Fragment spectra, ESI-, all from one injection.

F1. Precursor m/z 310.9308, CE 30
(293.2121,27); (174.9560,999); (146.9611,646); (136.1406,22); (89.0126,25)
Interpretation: Likely inorganic or metal-containing ion. Confidence 0.65. The spectrum may be mixed. Retention 332 s.

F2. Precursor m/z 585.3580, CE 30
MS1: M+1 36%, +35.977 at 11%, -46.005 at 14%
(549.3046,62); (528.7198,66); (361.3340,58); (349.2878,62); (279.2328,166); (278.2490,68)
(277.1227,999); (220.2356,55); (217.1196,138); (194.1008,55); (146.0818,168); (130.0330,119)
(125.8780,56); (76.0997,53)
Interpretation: Tentative composition C30H53N2O7S-. Confidence 0.63. Retention 335 s.
Assigned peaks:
361.3340: C21H45O4-
279.2328: C18H31O2-
278.2490: C18H32NO-
217.1196: C9H17N2O4-
194.1008: C11H16NS-
146.0818: C6H12NO3-
130.0330: C5H8NOS-

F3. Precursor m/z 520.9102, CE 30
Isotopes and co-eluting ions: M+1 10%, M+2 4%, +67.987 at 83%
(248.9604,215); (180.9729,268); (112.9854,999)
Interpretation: Likely inorganic or metal-containing ion. Confidence 0.80. Retention 337 s.

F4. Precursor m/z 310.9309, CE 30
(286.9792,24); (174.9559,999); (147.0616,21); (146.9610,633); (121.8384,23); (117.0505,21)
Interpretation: Likely inorganic or metal-containing ion. A better scan would help confirm this. Confidence 0.78. The spectrum may be mixed. Retention 339 s.

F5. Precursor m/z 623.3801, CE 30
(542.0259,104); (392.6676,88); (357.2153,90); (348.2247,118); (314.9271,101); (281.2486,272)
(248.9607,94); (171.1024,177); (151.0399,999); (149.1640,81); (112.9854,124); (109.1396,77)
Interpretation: Tentative composition C34H55O10-. A better scan would help confirm this. Confidence 0.71. The spectrum may be mixed. Retention 337 s.
Assigned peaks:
357.2153: C15H33O9-
281.2486: C18H33O2-
171.1024: C9H15O3-
151.0399: C8H7O3-

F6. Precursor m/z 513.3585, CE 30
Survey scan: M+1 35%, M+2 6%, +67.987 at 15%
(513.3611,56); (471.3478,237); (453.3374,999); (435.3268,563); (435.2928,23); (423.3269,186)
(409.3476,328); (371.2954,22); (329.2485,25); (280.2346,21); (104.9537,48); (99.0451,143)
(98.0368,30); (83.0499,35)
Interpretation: Tentative composition C32H49O5-. Confidence 0.83. Retention 340 s.
Assigned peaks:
513.3611: C32H49O5- (precursor)
471.3478: C30H47O4- (C2H2O lost)
453.3374: C30H45O3- (C2H4O2 lost)
435.3268: C30H43O2- (C2H6O3 lost)
423.3269: C29H43O2- (C3H6O3 lost)
409.3476: C29H45O- (C3H4O4 lost)
99.0451: C5H7O2-

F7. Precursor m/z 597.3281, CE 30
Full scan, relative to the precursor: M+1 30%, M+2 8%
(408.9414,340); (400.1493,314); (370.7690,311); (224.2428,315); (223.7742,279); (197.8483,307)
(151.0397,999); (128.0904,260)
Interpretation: Tentative composition C31H49O11-. A better scan would help confirm this. Much of the strong signal is not assigned to this ion. Retention 335 s.

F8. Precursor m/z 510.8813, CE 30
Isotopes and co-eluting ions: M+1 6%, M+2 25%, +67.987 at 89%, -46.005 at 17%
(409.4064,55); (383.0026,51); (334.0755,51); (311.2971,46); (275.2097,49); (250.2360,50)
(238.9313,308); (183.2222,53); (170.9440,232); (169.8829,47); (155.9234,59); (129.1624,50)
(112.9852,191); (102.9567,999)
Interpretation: Likely inorganic or metal-containing ion. Confidence 0.80. Retention 337 s.

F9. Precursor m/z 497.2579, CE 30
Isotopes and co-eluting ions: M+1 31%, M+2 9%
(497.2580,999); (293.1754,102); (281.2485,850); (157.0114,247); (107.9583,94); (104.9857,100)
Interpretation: Likely formula C26H42O7S ([M-H]-, ion C26H41O7S-). A better scan would help confirm this. Confidence 0.82. Retention 336 s.
Assigned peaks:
497.2580: C26H41O7S- (precursor)
293.1754: C17H25O4-
281.2485: C18H33O2-

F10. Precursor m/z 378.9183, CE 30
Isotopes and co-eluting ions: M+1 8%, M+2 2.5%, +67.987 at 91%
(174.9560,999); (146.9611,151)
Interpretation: Likely inorganic or metal-containing ion. Confidence 0.65. Retention 339 s.

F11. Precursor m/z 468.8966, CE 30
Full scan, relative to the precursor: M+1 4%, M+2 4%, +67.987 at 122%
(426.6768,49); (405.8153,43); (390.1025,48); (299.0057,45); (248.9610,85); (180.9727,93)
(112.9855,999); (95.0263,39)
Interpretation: Reads as salt cluster ion (C7H3O10F6Na3K-). Confidence 0.67. Retention 332 s.

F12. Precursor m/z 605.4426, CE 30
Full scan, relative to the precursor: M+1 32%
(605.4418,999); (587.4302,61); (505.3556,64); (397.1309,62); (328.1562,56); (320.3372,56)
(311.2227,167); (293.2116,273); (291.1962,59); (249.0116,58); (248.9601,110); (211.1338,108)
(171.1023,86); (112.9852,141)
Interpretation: Tentative composition C36H61O7-. A better scan would help confirm this. Confidence 0.78. Retention 341 s.
Assigned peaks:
605.4418: C36H61O7- (precursor)
587.4302: C36H59O6- (H2O lost)
505.3556: C30H49O6- (C6H12O lost)
311.2227: C18H31O4-
293.2116: C18H29O3-
291.1962: C18H27O3-
211.1338: C12H19O3-
171.1023: C9H15O3-

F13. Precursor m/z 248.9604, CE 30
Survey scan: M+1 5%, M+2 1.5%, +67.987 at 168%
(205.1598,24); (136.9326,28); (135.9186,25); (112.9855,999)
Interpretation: Likely inorganic or metal-containing ion. Confidence 0.65. Retention 340 s.

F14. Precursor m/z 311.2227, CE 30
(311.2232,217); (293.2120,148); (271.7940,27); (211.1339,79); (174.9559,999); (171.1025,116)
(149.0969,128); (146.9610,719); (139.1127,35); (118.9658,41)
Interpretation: Tentative composition C18H31O4-. Much of the strong signal is not assigned to this ion. The spectrum may be mixed. Retention 335 s.

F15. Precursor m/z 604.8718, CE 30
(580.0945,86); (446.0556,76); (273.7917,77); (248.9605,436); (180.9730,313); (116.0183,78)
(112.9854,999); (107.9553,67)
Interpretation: Likely inorganic or metal-containing ion. Confidence 0.80. The spectrum may be mixed. Retention 336 s.

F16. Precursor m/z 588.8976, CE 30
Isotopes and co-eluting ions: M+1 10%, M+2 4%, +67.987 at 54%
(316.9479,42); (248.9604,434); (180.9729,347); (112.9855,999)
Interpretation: Likely inorganic or metal-containing ion. Confidence 0.80. Retention 340 s.

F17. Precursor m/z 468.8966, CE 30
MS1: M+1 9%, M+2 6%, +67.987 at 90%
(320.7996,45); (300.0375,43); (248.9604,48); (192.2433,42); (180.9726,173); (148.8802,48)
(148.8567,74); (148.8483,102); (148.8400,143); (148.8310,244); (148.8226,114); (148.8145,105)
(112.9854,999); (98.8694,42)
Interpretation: Likely inorganic or metal-containing ion. Confidence 0.80. Retention 340 s.

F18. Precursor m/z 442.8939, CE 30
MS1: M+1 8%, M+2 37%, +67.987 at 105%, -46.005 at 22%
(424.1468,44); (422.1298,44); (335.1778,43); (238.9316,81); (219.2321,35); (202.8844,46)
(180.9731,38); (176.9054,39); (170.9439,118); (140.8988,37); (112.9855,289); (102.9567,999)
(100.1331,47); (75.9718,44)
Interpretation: Likely inorganic or metal-containing ion. Confidence 0.80. Retention 337 s.

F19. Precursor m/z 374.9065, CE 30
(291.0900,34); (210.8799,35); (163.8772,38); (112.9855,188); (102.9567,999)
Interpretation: Likely inorganic or metal-containing ion. Confidence 0.65. The spectrum may be mixed. Retention 338 s.

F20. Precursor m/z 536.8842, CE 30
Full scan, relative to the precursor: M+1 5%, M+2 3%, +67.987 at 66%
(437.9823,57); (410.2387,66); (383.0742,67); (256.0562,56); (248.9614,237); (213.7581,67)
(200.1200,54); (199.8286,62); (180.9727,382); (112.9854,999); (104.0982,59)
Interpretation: Likely inorganic or metal-containing ion. Confidence 0.80. Retention 333 s.

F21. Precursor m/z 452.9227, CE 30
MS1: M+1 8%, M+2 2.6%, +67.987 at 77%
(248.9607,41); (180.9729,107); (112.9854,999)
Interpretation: Likely inorganic or metal-containing ion. Confidence 0.80. Retention 336 s.

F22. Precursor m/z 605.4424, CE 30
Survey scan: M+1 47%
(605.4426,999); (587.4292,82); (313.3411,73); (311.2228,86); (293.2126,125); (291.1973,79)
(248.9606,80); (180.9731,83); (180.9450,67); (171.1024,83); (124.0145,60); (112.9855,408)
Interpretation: Tentative composition C36H61O7-. A better scan would help confirm this. Retention 334 s.

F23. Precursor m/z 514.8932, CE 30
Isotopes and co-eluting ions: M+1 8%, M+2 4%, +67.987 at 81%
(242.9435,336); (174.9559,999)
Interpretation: Likely inorganic or metal-containing ion. Confidence 0.65. Retention 337 s.

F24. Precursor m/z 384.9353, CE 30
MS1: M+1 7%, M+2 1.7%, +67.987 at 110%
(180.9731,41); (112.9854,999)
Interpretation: Reads as salt cluster ion (C6O6F9Na2-). Confidence 0.96. Retention 338 s.

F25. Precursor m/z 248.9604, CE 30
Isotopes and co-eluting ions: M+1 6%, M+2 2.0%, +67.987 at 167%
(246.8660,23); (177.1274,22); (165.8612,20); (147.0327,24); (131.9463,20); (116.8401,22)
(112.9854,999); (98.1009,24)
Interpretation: Likely inorganic or metal-containing ion. Confidence 0.65. Retention 333 s.

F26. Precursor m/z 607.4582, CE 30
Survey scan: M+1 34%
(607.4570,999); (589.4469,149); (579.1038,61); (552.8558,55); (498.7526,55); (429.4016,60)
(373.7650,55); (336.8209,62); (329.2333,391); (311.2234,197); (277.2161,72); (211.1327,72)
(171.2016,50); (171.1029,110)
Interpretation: Tentative composition C36H63O7-. Confidence 0.67. Retention 335 s.
Assigned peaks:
607.4570: C36H63O7- (precursor)
589.4469: C36H61O6- (H2O lost)
329.2333: C18H33O5-
311.2234: C18H31O4-
277.2161: C18H29O2-
211.1327: C12H19O3-
171.1029: C9H15O3-

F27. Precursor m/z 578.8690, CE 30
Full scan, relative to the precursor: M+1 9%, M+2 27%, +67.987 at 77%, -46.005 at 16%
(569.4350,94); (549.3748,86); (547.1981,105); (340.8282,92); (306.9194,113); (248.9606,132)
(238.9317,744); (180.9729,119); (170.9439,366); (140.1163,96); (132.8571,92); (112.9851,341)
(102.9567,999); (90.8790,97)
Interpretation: Likely inorganic or metal-containing ion. Confidence 0.80. Retention 340 s.

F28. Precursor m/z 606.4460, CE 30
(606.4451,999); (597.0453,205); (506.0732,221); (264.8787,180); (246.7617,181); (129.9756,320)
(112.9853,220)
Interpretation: Tentative composition C36H61O7-. The selected precursor is its M+1 isotope peak. Retention 334 s.

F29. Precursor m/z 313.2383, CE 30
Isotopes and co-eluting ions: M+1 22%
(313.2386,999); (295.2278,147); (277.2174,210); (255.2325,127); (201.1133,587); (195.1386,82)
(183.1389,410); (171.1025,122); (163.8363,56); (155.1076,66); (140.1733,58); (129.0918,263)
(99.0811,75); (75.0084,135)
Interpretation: Probably FA 18:1;O2, C18H34O4, as [M-H]-. Confidence 0.78. Retention 337 s.
Assigned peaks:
313.2386: C18H33O4- (precursor)
295.2278: C18H31O3- (H2O lost)
277.2174: C18H29O2- (2 H2O lost)
255.2325: C16H31O2- (C2H2O2 lost)
201.1133: C10H17O4- (C8H16 lost)
195.1386: C12H19O2- (C6H14O2 lost)
183.1389: C11H19O2- (C7H14O2 lost)
171.1025: C9H15O3- (C9H18O lost)
155.1076: C9H15O2- (C9H18O2 lost)
129.0918: C7H13O2- (C11H20O2 lost)
99.0811: C6H11O-
75.0084: C2H3O3-

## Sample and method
Organism: Helicoverpa armigera
Mass spectrometer: Thermo Fusion Tribrid Orbitrap
Sample: medium: artificial diet; method: negative mode; time: late response (48 h); treatment: artificial diet with rCanPI-7 protease inhibitor; material: whole larvae; chromatography: Reversed phase; ACQUITY UPLC HSS T3 (100 x 2.1mm,1.8um)
Title: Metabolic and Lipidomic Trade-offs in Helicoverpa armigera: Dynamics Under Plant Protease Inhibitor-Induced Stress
